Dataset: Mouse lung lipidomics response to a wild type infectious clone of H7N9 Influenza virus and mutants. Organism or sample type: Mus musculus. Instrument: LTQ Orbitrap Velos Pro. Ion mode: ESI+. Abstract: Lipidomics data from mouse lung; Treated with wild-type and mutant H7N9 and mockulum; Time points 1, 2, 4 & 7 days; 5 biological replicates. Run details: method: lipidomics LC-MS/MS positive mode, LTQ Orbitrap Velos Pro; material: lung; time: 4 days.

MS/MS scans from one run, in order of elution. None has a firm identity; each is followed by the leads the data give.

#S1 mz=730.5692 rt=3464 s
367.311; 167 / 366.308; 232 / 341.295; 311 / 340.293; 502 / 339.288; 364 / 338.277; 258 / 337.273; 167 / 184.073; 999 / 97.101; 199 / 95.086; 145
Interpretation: Tentative composition C41H81NO7P+. A better scan would help confirm this. Estimated probability 0.60.

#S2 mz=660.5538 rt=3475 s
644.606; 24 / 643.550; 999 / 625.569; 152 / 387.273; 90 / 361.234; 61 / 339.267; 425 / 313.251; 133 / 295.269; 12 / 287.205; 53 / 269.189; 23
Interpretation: Ion formula C41H74NO5+; adduct and structure open. A better scan would help confirm this.

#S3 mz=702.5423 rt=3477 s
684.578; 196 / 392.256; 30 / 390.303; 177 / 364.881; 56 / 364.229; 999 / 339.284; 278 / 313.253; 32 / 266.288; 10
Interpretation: Ion formula C39H77NO7P+; adduct and structure open. A better scan would help confirm this.
